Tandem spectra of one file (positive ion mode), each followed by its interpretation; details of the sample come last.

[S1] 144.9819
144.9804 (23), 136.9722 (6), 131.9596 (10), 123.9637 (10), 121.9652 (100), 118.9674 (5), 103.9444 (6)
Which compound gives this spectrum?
Reads as inorganic or metal-containing ion. tR 492 s.

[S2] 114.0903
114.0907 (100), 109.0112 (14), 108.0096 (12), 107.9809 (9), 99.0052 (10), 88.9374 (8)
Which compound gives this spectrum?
Ion formula C6H12NO+; adduct and structure open. A better scan would help confirm this. tR 492 s.

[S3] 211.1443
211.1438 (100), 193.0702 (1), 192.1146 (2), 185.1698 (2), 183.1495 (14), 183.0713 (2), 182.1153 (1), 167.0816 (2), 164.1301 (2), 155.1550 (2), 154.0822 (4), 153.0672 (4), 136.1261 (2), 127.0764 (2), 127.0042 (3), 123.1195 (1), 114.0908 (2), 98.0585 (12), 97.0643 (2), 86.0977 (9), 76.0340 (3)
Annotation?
[M+H]+ of C11H18N2O2; a weak lead is Cyclo(proline-leucine), CC(C)CC1NC(=O)C2CCCN2C1=O or something close to it. Class: Carboxylic acids and derivatives. tR 493 s.
Peaks: m/z 211.1438 C11H19N2O2+ precursor | m/z 183.1495 C10H19N2O+ (loss of CO) | m/z 182.1153 C10H16NO2+ (loss of CH3N) | m/z 167.0816 C8H11N2O2+ (loss of C3H8) | m/z 155.1550 C9H19N2+ (loss of C2O2) | m/z 127.0764 C7H11O2+ (loss of C4H8N2) | m/z 114.0908 C6H12NO+ (loss of C5H7NO) | m/z 98.0585 C5H8NO+ | m/z 97.0643 C6H9O+ | m/z 86.0977 C5H12N+
Possible structures for C11H18N2O2 [M+H]+ (probability): Cyclo(proline-leucine), CC(C)CC1NC(=O)C2CCCN2C1=O: 39% | CCCCC1NC(=O)C2CCCN2C1=O: 10% | not listed: 51%

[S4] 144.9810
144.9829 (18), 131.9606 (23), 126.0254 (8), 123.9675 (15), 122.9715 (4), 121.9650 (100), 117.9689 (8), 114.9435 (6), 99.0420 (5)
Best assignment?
Tentative composition C2H7ClO3P+. A better scan would help confirm this. Much of the strong signal is not assigned to this ion. tR 493 s.

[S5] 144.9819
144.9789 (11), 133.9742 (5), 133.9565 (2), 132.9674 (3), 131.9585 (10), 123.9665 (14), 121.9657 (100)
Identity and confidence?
Reads as inorganic or metal-containing ion. tR 494 s.

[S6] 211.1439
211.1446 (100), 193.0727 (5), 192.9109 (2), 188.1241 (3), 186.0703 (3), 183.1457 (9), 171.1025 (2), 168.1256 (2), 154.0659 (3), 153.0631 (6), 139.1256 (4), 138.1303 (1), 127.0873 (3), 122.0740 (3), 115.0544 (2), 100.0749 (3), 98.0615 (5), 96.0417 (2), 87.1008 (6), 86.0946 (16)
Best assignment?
Tentative composition C11H19N2O2+. tR 494 s.

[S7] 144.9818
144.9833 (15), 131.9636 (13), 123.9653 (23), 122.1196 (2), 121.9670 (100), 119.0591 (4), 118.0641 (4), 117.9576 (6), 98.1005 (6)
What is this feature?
Reads as inorganic or metal-containing ion. tR 496 s.

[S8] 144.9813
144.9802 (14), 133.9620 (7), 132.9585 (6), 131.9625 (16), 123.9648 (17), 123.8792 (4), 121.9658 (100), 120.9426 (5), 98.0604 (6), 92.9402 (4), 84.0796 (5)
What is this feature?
Reads as inorganic or metal-containing ion. tR 497 s.

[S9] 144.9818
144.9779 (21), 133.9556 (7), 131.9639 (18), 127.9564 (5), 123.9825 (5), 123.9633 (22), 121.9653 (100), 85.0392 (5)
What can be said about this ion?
Reads as inorganic or metal-containing ion. tR 498 s.

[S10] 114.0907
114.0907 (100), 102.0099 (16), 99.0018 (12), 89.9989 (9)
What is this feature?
Tentative composition C6H12NO+. A better scan would help confirm this. tR 498 s.

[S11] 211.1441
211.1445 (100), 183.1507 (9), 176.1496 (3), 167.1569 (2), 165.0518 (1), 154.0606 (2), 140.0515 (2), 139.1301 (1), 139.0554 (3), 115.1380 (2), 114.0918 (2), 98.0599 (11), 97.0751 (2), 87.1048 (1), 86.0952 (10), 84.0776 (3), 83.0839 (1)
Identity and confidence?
Ion C11H19N2O2+, likely [M+H]+ of C11H18N2O2; structure open. Class: Carboxylic acids and derivatives. tR 498 s.
Peaks: m/z 211.1445 C11H19N2O2+ precursor | m/z 114.0918 C6H12NO+ (loss of C5H7NO) | m/z 98.0599 C5H8NO+ | m/z 97.0751 C5H9N2+ | m/z 86.0952 C5H12N+ | m/z 83.0839 C6H11+

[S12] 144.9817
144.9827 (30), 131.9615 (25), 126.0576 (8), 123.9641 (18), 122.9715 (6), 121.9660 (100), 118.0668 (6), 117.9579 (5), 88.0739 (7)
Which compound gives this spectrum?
Reads as inorganic or metal-containing ion. tR 499 s.

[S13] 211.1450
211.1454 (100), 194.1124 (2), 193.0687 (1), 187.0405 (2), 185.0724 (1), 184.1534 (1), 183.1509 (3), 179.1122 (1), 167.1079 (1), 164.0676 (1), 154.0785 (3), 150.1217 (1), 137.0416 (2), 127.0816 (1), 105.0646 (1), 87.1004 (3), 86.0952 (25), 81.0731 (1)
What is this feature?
Ion C11H19N2O2+, likely [M+H]+ of C11H18N2O2; structure open. tR 499 s.
Peaks: m/z 211.1454 C11H19N2O2+ precursor | m/z 167.1079 C10H15O2+ (loss of CH4N2) | m/z 105.0646 C3H9N2O2+ | m/z 86.0952 C5H12N+
Possible structures for C11H18N2O2 [M+H]+ (probability): Cyclo(proline-leucine), CC(C)CC1NC(=O)C2CCCN2C1=O: 13% | not listed: 87%

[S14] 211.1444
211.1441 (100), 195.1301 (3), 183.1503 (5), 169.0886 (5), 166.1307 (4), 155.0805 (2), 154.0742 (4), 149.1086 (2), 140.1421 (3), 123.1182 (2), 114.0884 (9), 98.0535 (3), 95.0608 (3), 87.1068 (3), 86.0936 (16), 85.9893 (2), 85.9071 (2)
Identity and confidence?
Tentative composition C11H19N2O2+. tR 504 s.

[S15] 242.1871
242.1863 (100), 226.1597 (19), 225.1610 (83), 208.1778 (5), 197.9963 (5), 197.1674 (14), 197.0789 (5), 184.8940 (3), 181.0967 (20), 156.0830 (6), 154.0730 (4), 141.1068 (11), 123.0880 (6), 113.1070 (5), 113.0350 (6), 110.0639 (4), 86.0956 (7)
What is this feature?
Ion C12H24N3O2+, likely [M+H]+ of C12H23N3O2; structure open. A better scan would help confirm this. tR 507 s.
Peaks: m/z 242.1863 C12H24N3O2+ precursor | m/z 225.1610 C12H21N2O2+ (loss of NH3) | m/z 113.1070 C6H13N2+ | m/z 113.0350 C4H5N2O2+ | m/z 86.0956 C5H12N+

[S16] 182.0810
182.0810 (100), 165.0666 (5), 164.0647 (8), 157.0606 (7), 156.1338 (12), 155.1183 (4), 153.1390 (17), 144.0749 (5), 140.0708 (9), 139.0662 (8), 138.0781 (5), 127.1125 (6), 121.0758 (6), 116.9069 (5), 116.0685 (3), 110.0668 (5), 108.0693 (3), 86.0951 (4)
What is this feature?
Tentative composition C9H12NO3+. A better scan would help confirm this. tR 507 s.

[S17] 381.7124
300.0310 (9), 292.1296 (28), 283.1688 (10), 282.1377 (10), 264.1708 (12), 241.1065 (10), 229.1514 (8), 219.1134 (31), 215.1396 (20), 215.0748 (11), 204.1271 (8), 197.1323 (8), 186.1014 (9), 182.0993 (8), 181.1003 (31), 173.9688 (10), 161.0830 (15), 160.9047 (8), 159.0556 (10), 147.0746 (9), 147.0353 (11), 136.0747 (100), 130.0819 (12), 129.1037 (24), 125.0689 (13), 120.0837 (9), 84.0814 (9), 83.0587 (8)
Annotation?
Fragments with one fitting formula: 147.0746 C5H11N2O3+, 84.0814 C5H10N+. No formula scored well. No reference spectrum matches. tR 507 s.

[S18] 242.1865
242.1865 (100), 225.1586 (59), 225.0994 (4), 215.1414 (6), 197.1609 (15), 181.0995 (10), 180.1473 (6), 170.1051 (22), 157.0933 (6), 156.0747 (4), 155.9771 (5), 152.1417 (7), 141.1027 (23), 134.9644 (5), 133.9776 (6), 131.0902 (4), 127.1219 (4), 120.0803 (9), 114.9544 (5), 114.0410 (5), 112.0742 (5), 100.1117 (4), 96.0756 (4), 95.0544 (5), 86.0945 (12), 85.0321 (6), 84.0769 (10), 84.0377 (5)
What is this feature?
Tentative composition C12H24N3O2+. tR 508 s.
Peaks: m/z 242.1865 C12H24N3O2+ precursor | m/z 225.1586 C12H21N2O2+ (loss of NH3) | m/z 180.1473 C10H18N3+ (loss of C2H6O2) | m/z 156.0747 C6H10N3O2+ (loss of C6H14) | m/z 152.1417 C10H18N+ (loss of C2H6N2O2) | m/z 141.1027 C7H13N2O+ | m/z 127.1219 C7H15N2+ | m/z 120.0803 C8H10N+ | m/z 112.0742 C6H10NO+ | m/z 100.1117 C6H14N+

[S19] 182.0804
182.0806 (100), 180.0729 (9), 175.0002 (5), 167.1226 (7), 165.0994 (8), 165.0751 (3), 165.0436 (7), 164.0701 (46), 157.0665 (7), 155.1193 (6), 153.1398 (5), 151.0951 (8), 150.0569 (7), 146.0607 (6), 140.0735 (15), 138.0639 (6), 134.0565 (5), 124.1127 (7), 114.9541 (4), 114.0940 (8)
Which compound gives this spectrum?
Tentative composition C9H12NO3+. A better scan would help confirm this. tR 508 s.

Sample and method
Source: Klebsiella pneumoniae
MS platform: maXis 4G
This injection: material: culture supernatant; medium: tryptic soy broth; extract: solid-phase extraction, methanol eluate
Project: AMG Bloom Attack
